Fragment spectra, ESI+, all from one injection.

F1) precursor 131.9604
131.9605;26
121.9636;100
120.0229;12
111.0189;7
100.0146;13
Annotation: Reads as inorganic or metal-containing ion. (p = 0.80). It comes off at 811 s.

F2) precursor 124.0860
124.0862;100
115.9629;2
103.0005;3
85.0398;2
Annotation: Tentative composition C6H10N3+. A better scan would help confirm this. It comes off at 712 s.

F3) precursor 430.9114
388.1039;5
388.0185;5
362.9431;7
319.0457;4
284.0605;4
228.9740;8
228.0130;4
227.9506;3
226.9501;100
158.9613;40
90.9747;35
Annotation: Reads as inorganic or metal-containing ion. (p = 0.80). It comes off at 876 s.

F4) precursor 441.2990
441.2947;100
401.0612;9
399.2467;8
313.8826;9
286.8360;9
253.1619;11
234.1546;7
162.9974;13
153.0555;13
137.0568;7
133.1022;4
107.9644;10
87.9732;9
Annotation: Tentative composition C26H42NaO4+. Another ion of the same compound would help confirm this. It comes off at 733 s.

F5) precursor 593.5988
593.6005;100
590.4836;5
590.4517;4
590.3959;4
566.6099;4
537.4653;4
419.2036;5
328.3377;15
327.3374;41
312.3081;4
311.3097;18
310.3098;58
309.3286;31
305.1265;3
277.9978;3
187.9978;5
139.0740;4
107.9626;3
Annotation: C38H77N2O2+; most likely C38H76N2O2 as [M+H]+. No structure assigned. A better scan would help confirm this. (p = 0.75). It comes off at 782 s.
Fragment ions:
- 139.0740: C8H11O2+
- 310.3098: C20H40NO+
- 327.3374: C20H43N2O+
- 593.6005: precursor
Possible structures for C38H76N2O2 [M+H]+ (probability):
- CCCCCCCCCCCCCCCCCC(=O)NCCNC(=O)CCCCCCCCCCCCCCCCC: 0.40
- CC(C)CCCCCCCCCCCCCCC(=O)NCCNC(=O)CCCCCCCCCCCCCCC(C)C: 0.05
- other: 0.55

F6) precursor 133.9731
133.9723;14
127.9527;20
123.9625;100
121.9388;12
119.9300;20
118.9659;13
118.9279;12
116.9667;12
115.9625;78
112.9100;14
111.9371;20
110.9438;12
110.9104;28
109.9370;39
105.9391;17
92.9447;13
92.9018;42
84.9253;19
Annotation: Tentative composition C3H4NOS2+. Much of the strong signal is not assigned to this ion. It comes off at 881 s.

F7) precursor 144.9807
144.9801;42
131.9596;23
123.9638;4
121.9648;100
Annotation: Reads as inorganic or metal-containing ion. A better scan would help confirm this. (p = 0.77). It comes off at 784 s.

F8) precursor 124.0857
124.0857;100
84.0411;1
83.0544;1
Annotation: Tentative composition C6H10N3+. A better scan would help confirm this. It comes off at 842 s.

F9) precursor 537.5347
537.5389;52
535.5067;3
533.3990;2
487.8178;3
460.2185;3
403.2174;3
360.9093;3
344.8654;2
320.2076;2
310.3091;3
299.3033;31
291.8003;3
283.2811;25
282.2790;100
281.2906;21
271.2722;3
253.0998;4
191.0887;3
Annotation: Tentatively N-[2-(hexadecanoylamino)ethyl]hexadecanamide, CCCCCCCCCCCCCCCC(=O)NCCNC(=O)CCCCCCCCCCCCCCC or a related isomer (C34H68N2O2, [M+H]+). Class: Fatty Acyls. A better scan would help confirm this. (p = 0.59). It comes off at 853 s.
Fragment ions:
- 282.2790: C18H36NO+
- 299.3033: C18H39N2O+
- 537.5389: precursor
Possible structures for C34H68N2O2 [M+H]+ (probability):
- N-[2-(hexadecanoylamino)ethyl]hexadecanamide, CCCCCCCCCCCCCCCC(=O)NCCNC(=O)CCCCCCCCCCCCCCC: 0.59
- other: 0.41

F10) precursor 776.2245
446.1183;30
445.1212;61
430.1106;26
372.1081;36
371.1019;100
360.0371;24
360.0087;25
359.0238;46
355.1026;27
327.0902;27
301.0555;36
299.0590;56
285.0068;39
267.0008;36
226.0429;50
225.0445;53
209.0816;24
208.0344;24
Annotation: Reads as siloxane background ion. A better scan would help confirm this. (p = 0.85). It comes off at 765 s.

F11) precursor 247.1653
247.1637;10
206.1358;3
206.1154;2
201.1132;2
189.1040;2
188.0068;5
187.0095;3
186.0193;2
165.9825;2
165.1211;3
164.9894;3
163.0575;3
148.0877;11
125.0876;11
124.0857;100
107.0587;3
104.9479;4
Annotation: The ion is C12H19N6+. A better scan would help confirm this. (p = 0.96). It comes off at 877 s.
Fragment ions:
- 124.0857: C6H10N3+ loss of C6H9N3
- 148.0877: C8H10N3+ loss of C4H9N3
- 247.1637: precursor

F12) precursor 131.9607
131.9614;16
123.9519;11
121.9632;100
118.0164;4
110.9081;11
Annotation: Reads as inorganic or metal-containing ion. A better scan would help confirm this. (p = 0.76). It comes off at 719 s.

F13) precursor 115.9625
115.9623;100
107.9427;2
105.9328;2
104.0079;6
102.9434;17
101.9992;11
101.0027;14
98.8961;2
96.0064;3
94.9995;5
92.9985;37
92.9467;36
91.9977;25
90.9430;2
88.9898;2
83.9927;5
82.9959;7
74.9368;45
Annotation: Reads as inorganic or metal-containing ion. A better scan would help confirm this. (p = 0.77). It comes off at 881 s.

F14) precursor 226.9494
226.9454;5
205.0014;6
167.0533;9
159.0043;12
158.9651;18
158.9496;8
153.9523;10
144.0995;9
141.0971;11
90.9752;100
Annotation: Likely salt cluster ion: C3H3O6Na4+. A better scan would help confirm this. (p = 0.95). It comes off at 871 s.

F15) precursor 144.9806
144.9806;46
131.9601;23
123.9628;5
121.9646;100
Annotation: Reads as inorganic or metal-containing ion. A better scan would help confirm this. (p = 0.64). It comes off at 877 s.

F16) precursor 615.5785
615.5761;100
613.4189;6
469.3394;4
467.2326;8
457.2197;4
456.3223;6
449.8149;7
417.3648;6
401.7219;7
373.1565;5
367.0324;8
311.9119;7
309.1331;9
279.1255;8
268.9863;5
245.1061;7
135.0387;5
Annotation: Tentative composition C38H76N2NaO2+. Another ion of the same compound would help confirm this. It comes off at 781 s.

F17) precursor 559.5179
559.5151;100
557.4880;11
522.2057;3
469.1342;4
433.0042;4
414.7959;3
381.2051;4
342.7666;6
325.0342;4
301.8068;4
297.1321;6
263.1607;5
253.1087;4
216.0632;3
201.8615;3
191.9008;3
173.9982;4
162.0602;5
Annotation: The ion is C34H68N2NaO2+. Another ion of the same compound would help confirm this. It comes off at 852 s.

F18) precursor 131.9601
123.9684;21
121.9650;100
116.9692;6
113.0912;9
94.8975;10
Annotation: Reads as inorganic or metal-containing ion. (p = 0.80). It comes off at 852 s.

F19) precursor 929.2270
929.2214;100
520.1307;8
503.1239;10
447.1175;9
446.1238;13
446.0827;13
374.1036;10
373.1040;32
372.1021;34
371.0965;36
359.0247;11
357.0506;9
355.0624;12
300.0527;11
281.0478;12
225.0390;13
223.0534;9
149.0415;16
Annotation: Reads as siloxane background ion. A better scan would help confirm this. (p = 0.93). It comes off at 846 s.

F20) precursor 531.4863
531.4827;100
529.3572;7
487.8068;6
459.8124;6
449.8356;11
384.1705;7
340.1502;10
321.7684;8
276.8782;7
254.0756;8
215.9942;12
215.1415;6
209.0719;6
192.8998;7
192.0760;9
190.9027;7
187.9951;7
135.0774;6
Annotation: Tentative composition C32H64N2NaO2+. Another ion of the same compound would help confirm this. It comes off at 799 s.

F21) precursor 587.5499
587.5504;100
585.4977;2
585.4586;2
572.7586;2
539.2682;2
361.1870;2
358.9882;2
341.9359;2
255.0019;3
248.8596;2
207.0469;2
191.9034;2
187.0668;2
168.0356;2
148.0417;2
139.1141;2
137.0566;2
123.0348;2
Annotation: Tentative composition C36H72N2NaO2+. Another ion of the same compound would help confirm this. It comes off at 785 s.

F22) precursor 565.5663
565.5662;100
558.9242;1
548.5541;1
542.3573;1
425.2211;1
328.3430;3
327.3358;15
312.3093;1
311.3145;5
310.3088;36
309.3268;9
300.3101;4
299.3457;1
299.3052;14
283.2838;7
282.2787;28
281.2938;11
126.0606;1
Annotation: [M+H]+ of C36H72N2O2; probably N-[2-(hexadecanoylamino)ethyl]octadecanamide, CCCCCCCCCCCCCCCCCC(=O)NCCNC(=O)CCCCCCCCCCCCCCC or a near isomer. Class: Fatty Acyls. (p = 0.73). It comes off at 788 s.
Fragment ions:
- 281.2938: C18H37N2+
- 282.2787: C18H36NO+
- 299.3052: C18H39N2O+
- 309.3268: C20H41N2+
- 310.3088: C20H40NO+
- 327.3358: C20H43N2O+
- 565.5662: precursor
Possible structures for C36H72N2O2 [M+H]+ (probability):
- N-[2-(hexadecanoylamino)ethyl]octadecanamide, CCCCCCCCCCCCCCCCCC(=O)NCCNC(=O)CCCCCCCCCCCCCCC: 0.73
- other: 0.27

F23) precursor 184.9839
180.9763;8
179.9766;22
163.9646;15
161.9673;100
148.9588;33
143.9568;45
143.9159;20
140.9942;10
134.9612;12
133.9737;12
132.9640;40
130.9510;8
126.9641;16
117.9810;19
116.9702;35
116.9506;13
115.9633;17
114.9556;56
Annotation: Reads as inorganic or metal-containing ion. (p = 0.80). It comes off at 881 s.

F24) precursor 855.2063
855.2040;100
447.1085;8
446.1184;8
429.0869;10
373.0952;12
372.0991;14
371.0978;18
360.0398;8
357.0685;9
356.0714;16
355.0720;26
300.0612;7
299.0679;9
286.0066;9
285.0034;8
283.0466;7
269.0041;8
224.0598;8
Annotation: Tentative composition C42H40NaO18+. A better scan would help confirm this. (p = 0.75). It comes off at 803 s.
Fragment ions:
- 371.0978: C16H19O10+
- 855.2040: precursor

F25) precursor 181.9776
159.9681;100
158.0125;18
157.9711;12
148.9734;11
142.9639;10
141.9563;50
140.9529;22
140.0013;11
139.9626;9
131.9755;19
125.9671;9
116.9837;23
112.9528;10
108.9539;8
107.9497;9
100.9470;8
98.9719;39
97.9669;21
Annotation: Reads as inorganic or metal-containing ion. A better scan would help confirm this. (p = 0.75). It comes off at 883 s.

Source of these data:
Mass spectrometer: maXis 4G
Sample metadata: run type: blank
Data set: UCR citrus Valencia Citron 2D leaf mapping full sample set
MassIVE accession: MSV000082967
